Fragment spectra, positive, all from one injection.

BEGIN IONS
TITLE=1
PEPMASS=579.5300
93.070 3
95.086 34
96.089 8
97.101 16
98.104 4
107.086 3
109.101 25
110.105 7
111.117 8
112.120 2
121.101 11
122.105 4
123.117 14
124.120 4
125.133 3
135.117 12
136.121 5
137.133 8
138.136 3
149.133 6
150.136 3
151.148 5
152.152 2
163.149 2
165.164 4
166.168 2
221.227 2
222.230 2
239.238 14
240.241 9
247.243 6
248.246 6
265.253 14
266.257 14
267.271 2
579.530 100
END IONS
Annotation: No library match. No confident formula. By mass alone: 165.164 C12H21+, 163.149 C12H19+, 151.148 C11H19+, 149.133 C11H17+, 137.133 C10H17+, 135.117 C10H15+, 125.133 C9H17+, 123.117 C9H15+, 121.101 C9H13+, 111.117 C8H15+, 109.101 C8H13+, 107.086 C8H11+, 97.101 C7H13+, 95.086 C7H11+, 93.070 C7H9+. RT 28.2 min.

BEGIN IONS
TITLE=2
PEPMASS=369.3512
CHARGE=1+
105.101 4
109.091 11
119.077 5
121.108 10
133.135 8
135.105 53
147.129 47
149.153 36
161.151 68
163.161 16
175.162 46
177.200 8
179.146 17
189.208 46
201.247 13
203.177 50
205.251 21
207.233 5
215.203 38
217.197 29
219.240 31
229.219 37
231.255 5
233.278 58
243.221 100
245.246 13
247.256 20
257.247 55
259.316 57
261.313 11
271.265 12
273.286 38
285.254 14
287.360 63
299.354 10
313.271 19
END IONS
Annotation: Ion formula C27H45+; adduct and structure open. This scan alone may not settle the call. Much of the strong signal is not assigned to this ion. RT 28.3 min.

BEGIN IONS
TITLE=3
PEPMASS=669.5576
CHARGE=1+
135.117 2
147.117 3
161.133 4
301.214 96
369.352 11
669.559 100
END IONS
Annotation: Tentatively the lipid CE 18:3 (C45H74O2, [M+Na]+). (p = 0.55). RT 28.1 min.
Peak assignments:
669.559 = precursor
369.352 = C27H45+
301.214 = C18H30NaO2+

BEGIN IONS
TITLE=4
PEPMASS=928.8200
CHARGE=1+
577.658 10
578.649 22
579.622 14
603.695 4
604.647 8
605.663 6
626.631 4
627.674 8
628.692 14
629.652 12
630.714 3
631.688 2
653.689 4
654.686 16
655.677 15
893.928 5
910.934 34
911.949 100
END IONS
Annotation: Ion formula probably C59H108NO6+. What was isolated is the M+2 isotope of that ion. RT 28.0 min.

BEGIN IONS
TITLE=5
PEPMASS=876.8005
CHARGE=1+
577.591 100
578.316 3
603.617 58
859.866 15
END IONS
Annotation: C55H106NO6+; most likely C55H102O6 as [M+NH4]+. No structure assigned. This scan alone may not settle the call. (p = 0.75). RT 28.1 min.
Peak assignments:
577.591 = C39H77O2+

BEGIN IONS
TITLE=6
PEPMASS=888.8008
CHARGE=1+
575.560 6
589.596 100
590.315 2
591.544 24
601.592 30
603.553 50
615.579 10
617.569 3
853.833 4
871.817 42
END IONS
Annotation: Ion formula probably C56H106NO6+. This scan alone may not settle the call. RT 27.9 min.

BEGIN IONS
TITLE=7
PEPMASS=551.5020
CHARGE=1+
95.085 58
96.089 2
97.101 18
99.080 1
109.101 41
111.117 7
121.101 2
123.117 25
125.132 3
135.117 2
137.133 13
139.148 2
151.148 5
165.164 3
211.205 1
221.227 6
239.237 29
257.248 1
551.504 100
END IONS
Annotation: Ion formula C35H67O4+; adduct and structure open. Likely class: Glycerolipids. (p = 1.00). RT 27.8 min.
Peak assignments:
551.504 = precursor
239.237 = C16H31O+
221.227 = C16H29+
165.164 = C12H21+
151.148 = C11H19+
137.133 = C10H17+
135.117 = C10H15+
125.132 = C9H17+
123.117 = C9H15+
111.117 = C8H15+
109.101 = C8H13+
97.101 = C7H13+
95.085 = C7H11+

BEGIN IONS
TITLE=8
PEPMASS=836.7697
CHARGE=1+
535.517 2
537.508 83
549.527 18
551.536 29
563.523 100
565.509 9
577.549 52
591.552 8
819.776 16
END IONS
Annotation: Ion formula probably C52H102NO6+. This scan alone may not settle the call. RT 28.0 min.

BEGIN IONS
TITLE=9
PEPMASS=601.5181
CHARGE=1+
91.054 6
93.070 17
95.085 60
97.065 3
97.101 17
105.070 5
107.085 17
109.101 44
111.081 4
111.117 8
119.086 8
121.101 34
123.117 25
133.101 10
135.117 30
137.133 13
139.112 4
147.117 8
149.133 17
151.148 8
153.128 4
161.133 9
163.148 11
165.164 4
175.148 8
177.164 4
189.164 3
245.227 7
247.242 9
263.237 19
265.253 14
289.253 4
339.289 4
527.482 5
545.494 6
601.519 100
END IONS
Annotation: C39H69O4+; most likely C39H70O5 as [M+H-H2O]+. No structure assigned. (p = 0.85). RT 27.9 min.
Peak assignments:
601.519 = precursor
545.494 = C36H65O3+ (C3H4O lost)
527.482 = C36H63O2+ (C3H6O2 lost)
339.289 = C21H39O3+
289.253 = C20H33O+
265.253 = C18H33O+
263.237 = C18H31O+
247.242 = C18H31+
245.227 = C18H29+
189.164 = C14H21+
177.164 = C13H21+
175.148 = C13H19+
165.164 = C12H21+
163.148 = C12H19+
161.133 = C12H17+
153.128 = C10H17O+
151.148 = C11H19+
149.133 = C11H17+
147.117 = C11H15+
139.112 = C9H15O+
137.133 = C10H17+
135.117 = C10H15+
133.101 = C10H13+
123.117 = C9H15+
121.101 = C9H13+
119.086 = C9H11+
111.117 = C8H15+
111.081 = C7H11O+
109.101 = C8H13+
107.085 = C8H11+
105.070 = C8H9+
97.101 = C7H13+
97.065 = C6H9O+
95.085 = C7H11+
93.070 = C7H9+
91.054 = C7H7+

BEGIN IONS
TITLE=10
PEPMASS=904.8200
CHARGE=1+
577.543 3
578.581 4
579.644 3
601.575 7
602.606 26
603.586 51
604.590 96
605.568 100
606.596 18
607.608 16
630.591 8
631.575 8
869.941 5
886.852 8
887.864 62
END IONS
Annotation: Ion formula probably C57H108NO6+. What was isolated is the M+2 isotope of that ion. RT 28.2 min.

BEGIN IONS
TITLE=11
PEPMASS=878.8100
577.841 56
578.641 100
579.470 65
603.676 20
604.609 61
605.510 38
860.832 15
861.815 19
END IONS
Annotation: Ion formula probably C55H106NO6+. What was isolated is the M+2 isotope of that ion. RT 28.1 min.

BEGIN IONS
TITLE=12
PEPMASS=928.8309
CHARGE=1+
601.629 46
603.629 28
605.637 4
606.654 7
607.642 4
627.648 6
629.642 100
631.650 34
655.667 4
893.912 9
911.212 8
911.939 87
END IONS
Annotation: Ion formula C59H110NO6+; adduct and structure open. This scan alone may not settle the call. RT 28.2 min.

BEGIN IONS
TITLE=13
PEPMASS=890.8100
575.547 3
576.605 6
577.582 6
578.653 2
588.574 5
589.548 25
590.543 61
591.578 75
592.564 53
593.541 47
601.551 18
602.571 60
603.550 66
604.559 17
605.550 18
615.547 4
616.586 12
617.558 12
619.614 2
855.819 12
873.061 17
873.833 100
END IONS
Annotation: Ion formula probably C56H106NO6+. What was isolated is the M+2 isotope of that ion. RT 28.0 min.

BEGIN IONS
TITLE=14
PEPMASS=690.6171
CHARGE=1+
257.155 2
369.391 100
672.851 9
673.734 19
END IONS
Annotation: Ion formula probably C47H80NO2+. This scan alone may not settle the call. Much of the strong signal is not assigned to this ion. RT 28.2 min.

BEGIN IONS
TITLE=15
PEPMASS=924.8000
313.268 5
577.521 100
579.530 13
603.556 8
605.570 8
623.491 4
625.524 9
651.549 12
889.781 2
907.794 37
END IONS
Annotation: C59H106NO6+; most likely C59H102O6 as [M+NH4]+. No structure assigned. This scan alone may not settle the call. (p = 0.92). RT 27.9 min.
Peak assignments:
603.556 = C36H75O6+
577.521 = C37H69O4+

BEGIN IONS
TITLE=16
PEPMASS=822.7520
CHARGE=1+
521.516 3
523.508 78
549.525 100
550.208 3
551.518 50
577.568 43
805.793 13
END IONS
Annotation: Ion formula probably C51H100NO6+. RT 27.8 min.
Peak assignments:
549.525 = C36H69O3+
523.508 = C34H67O3+

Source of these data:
Species: Homo sapiens
Acquired on: LTQ Velos ETD
Preparation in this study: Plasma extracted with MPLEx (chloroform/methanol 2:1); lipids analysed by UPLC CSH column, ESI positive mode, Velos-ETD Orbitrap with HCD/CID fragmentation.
Method: LC-MS/MS lipidomics, positive mode
Clinical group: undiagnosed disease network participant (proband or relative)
Material: blood plasma
Study: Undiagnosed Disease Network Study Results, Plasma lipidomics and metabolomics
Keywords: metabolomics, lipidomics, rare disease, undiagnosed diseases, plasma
